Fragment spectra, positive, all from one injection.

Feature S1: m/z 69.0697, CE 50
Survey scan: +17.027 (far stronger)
Big peaks [over 50%] | 41.038 [C3H5+ (C2H4 lost)]
Mid-size peaks [10 to 50%] | 69.070 [C5H9+ precursor]
Small peaks [up to 10%] | 42.139, 44.208, 57.558, 66.754
Identity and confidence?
Ion formula C5H9+; adduct and structure open. A better scan would help confirm this. Confidence 0.93. Retention 343 s.

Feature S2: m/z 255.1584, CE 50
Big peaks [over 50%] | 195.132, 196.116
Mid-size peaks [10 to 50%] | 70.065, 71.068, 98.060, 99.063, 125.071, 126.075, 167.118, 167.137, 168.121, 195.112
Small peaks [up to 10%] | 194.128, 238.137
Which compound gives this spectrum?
By mass alone: 70.065 C4H8N+. Often a marker: 70.065 (proline immonium); isomers are possible. The spectrum may be mixed. Retention 343 s.

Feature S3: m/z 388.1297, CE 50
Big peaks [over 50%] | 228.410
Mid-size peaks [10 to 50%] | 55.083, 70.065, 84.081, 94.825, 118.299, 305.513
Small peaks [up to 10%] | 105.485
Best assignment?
Ion formula C14H27KN3O5S+; adduct and structure open. This ion alone may not settle the call. Much of the strong signal is not assigned to this ion. Retention 343 s.

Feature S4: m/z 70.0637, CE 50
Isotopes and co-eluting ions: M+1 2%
Big peaks [over 50%] | 70.065 [C4H8N+ precursor]
Small peaks [up to 10%] | 41.039 [C3H5+ (CH3N lost)], 43.054 [C3H7+ (HCN lost)], 68.049
Annotation?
Best ion formula, uncertain: C4H8N+. Confidence 0.88. Retention 344 s.

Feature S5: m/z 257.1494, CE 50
Big peaks [over 50%] | 98.096 [C6H12N+], 140.068
Mid-size peaks [10 to 50%] | 70.065 [C4H8N+], 74.096 [C4H12N+], 98.060 [C5H8NO+]
Small peaks [up to 10%] | 96.079, 112.112 [C7H14N+], 126.055 [C6H8NO2+]
Best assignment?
Ion formula C12H21N2O4+; adduct and structure open. Likely class: Carboxylic acids and derivatives. A better scan would help confirm this. Confidence 0.97. The spectrum may be mixed. Retention 344 s.

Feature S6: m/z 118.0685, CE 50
Big peaks [over 50%] | 59.073
Mid-size peaks [10 to 50%] | 58.065 [C3H8N+ (C2H4S lost)]
Annotation?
Best ion formula, uncertain: C5H12NS+. Confidence 0.59. The spectrum may be mixed. Retention 344 s.

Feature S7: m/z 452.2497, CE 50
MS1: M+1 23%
Big peaks [over 50%] | 110.071 [C5H8N3+], 136.087 [C7H10N3+], 234.124 [C12H16N3O2+], 249.171 [C13H21N4O+]
Mid-size peaks [10 to 50%] | 56.049 [C3H6N+], 95.060 [C5H7N2+], 112.112 [C7H14N+], 190.133 [C11H16N3+], 295.177 [C16H25NO4+•]
Small peaks [up to 10%] | 70.065 [C4H8N+], 81.045 [C4H5N2+], 164.082 [C8H10N3O+], 178.134 [C10H16N3+], 277.166 [C14H21N4O2+]
What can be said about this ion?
Best ion formula, uncertain: C21H34N5O6+. A better scan would help confirm this. Confidence 0.77. Retention 345 s.

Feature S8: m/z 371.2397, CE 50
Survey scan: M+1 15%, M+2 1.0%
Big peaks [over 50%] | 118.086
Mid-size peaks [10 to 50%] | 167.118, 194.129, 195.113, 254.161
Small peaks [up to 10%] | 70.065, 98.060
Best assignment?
Ranked ion formulas (unconfirmed): C16H31N6O4+, score 0.59. The first would be C16H30N6O4 as [M+H]+. Assuming C16H31N6O4+: main product ions: 254.161 C11H20N5O2+, 195.113 C10H15N2O2+, 194.129 C10H16N3O+, 167.118 C9H15N2O+, 118.086 C5H12NO2+, 98.060 C5H8NO+, 70.065 C4H8N+. Retention 345 s.

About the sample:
Source: Escherichia coli
Mass spectrometer: Thermo Orbitrap Exploris 240
Material: culture supernatant
Dose: 4x MIC
Time: 2 h
Strain: clinical isolate
Project: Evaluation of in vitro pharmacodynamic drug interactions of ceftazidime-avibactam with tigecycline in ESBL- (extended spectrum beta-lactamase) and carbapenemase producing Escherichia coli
